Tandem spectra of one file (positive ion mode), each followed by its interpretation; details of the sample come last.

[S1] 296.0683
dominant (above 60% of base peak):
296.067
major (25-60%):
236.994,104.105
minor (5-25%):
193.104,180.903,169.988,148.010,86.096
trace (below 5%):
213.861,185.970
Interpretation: Tentative composition C8H20KNO6P+. This scan alone may not settle the call. It comes off at 0.3 min.

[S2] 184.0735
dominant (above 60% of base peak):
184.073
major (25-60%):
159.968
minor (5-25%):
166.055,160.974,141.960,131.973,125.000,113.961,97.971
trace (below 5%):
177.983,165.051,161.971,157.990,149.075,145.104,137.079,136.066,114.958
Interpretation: Tentative composition C5H15NO4P+. This scan alone may not settle the call. It comes off at 0.4 min.

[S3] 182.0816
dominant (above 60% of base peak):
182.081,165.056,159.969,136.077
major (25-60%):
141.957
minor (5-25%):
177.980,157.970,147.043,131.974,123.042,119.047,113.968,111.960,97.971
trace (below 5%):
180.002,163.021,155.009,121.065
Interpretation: Tentative composition C9H12NO3+. This scan alone may not settle the call. It comes off at 0.5 min.

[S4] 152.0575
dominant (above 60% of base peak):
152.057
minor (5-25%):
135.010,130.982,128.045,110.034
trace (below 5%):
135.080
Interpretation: Tentative composition C5H6N5O+. This scan alone may not settle the call. It comes off at 0.6 min.

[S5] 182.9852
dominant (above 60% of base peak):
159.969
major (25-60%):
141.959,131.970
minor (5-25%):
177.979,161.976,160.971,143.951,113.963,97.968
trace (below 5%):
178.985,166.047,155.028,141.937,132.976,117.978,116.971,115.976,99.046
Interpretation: Likely inorganic or metal-containing ion. (p = 0.80). It comes off at 0.9 min.

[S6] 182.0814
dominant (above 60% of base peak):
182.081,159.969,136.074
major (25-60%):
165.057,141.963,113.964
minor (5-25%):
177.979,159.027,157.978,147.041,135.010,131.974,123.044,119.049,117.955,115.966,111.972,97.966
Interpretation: The ion is C9H12NO3+. This scan alone may not settle the call. Some main peaks are unassigned, so the spectrum may be mixed. It comes off at 0.4 min.

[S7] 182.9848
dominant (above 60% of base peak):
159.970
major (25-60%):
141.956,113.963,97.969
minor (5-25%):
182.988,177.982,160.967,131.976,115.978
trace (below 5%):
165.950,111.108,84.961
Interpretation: Likely inorganic or metal-containing ion. (p = 0.80). It comes off at 1.0 min.

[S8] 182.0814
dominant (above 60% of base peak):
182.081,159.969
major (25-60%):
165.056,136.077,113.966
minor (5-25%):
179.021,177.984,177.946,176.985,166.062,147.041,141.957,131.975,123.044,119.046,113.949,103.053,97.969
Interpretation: The ion is C9H12NO3+. This scan alone may not settle the call. Some main peaks are unassigned, so the spectrum may be mixed. It comes off at 0.4 min.

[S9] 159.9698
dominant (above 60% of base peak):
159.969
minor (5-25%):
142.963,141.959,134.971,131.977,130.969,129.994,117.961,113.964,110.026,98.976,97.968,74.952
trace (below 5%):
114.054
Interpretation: Tentative composition C4H2NO4S+. This scan alone may not settle the call. It comes off at 0.4 min.

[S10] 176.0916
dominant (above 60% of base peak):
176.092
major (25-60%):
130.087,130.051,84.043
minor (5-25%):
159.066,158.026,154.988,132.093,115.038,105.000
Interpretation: C7H14NO4+; most likely C7H13NO4 as [M+H]+. No structure assigned. This scan alone may not settle the call. (p = 0.91). It comes off at 0.5 min.
Peak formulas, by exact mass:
- 84.043: C4H6NO+ loss of C3H8O3
- 115.038: C5H7O3+ loss of C2H7NO
- 130.087: C6H12NO2+ loss of CH2O2
- 176.092: C7H14NO4+ (precursor)
Ranked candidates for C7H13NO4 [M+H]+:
- Poly(gamma-ethyl L-glutamate), CCOC(=O)CCC(N)C(=O)O, p=0.48
- something else, p=0.52

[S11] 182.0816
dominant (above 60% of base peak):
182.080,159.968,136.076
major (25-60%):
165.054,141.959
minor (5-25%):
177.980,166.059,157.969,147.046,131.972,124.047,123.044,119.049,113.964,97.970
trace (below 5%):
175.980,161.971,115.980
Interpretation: The ion is C9H12NO3+. It comes off at 0.5 min.

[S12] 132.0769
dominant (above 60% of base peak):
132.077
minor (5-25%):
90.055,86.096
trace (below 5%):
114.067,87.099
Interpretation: The ion is C4H10N3O2+. It comes off at 0.3 min.

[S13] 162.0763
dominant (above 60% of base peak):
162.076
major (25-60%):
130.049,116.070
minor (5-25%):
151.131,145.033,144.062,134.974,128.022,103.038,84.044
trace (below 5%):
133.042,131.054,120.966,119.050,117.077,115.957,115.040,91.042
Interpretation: C6H12NO4+; most likely C6H11NO4 as [M+H]+. No structure assigned. This scan alone may not settle the call. (p = 0.88). It comes off at 0.4 min.
Peak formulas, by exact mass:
- 84.044: C4H6NO+ loss of C2H6O3
- 103.038: C4H7O3+ loss of C2H5NO
- 116.070: C5H10NO2+ loss of CH2O2
- 130.049: C5H8NO3+ loss of CH4O
- 162.076: C6H12NO4+ (precursor)
Ranked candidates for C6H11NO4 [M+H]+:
- Glutamic acid gamma methyl ester, COC(=O)CCC(N)C(=O)O, p=0.32
- 3-(3-hydroxypropanoylamino)propanoic acid, O=C(O)CCNC(=O)CCO, p=0.03
- something else, p=0.65

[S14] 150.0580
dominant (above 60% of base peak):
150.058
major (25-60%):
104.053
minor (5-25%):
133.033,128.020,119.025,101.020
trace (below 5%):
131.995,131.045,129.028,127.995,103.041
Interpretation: C5H12NO2S+; most likely C5H11NO2S as [M+H]+. No structure assigned. It comes off at 0.4 min.

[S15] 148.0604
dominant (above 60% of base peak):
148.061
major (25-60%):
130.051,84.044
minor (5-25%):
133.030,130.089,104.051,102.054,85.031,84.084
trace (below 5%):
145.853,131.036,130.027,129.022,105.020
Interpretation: The ion is C5H10NO4+. This scan alone may not settle the call. It comes off at 0.4 min.

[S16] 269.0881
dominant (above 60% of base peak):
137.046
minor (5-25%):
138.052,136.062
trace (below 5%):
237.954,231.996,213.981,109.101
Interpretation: Likely Inosine, O=c1nc[nH]c2c1ncn2C1OC(CO)C(O)C1O (C10H12N4O5, [M+H]+). (p = 0.89). It comes off at 0.7 min.
Peak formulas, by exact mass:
- 137.046: C5H5N4O+ loss of C5H8O4
Ranked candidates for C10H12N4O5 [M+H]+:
- Inosine, O=c1nc[nH]c2c1ncn2C1OC(CO)C(O)C1O, p=0.89
- something else, p=0.11

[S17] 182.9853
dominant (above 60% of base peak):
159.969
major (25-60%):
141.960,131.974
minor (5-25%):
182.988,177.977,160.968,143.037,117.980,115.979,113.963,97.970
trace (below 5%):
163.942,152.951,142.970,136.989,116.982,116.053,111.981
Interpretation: Likely inorganic or metal-containing ion. (p = 0.80). It comes off at 1.0 min.

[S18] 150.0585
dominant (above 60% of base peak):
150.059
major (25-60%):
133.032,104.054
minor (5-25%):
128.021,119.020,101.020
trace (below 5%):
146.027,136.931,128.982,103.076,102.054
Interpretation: Likely Methionine, CSCCC(N)C(=O)O (C5H11NO2S, [M+H]+). It comes off at 0.4 min.

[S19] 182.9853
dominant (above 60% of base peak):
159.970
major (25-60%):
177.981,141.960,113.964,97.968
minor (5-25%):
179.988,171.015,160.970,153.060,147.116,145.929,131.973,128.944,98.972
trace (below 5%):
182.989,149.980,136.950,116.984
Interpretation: Likely inorganic or metal-containing ion. (p = 0.80). It comes off at 1.0 min.

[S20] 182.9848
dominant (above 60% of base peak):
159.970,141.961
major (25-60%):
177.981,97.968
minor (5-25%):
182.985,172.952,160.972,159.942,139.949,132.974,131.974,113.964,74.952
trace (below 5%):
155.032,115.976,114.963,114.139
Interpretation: Likely inorganic or metal-containing ion. (p = 0.80). It comes off at 0.9 min.

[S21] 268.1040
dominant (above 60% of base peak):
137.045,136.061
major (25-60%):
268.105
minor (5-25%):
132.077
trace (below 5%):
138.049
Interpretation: Likely Adenosine, Nc1ncnc2c1ncn2C1OC(CO)C(O)C1O (C10H13N5O4, [M+H]+). (p = 0.79). It comes off at 0.4 min.
Peak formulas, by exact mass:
- 132.077: C4H10N3O2+ loss of C6H4N2O2
- 136.061: C5H6N5+ protonated adenine
- 137.045: C5H5N4O+ loss of C5H9NO3
- 268.105: C10H14N5O4+ (precursor)
Ranked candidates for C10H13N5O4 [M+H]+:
- Adenosine, Nc1ncnc2c1ncn2C1OC(CO)C(O)C1O, p=0.79
- something else, p=0.21

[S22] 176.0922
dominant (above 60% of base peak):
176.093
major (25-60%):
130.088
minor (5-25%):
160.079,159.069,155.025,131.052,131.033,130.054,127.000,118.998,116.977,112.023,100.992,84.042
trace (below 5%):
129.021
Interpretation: Precursor loses C2H7N to 131.033, CH2O2 to 130.088. It comes off at 0.4 min.

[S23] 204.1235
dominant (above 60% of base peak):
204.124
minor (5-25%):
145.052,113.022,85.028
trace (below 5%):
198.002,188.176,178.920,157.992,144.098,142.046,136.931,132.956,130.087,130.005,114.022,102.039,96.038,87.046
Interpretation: The ion is C9H18NO4+. This scan alone may not settle the call. It comes off at 0.4 min.

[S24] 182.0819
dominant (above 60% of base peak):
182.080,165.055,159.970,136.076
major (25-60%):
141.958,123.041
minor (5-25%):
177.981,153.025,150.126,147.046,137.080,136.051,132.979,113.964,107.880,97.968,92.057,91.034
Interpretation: Likely Tyrosine, NC(Cc1ccc(O)cc1)C(=O)O (C9H11NO3, [M+H]+). This scan alone may not settle the call. (p = 0.74). It comes off at 0.4 min.
Peak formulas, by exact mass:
- 136.076: C8H10NO+ tyrosine immonium
- 165.055: C9H9O3+ loss of NH3
- 182.080: C9H12NO3+ (precursor)
Ranked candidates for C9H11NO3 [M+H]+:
- Tyrosine, NC(Cc1ccc(O)cc1)C(=O)O, p=0.74
- something else, p=0.26

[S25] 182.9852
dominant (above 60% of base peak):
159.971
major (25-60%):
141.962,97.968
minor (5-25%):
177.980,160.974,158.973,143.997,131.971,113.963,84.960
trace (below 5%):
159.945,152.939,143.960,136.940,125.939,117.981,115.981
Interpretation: Likely inorganic or metal-containing ion. (p = 0.80). It comes off at 0.9 min.

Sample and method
Source: Mus musculus
Acquired on: maXis
Run details: material: fetal intestine
Project: CalTech murine model autism study
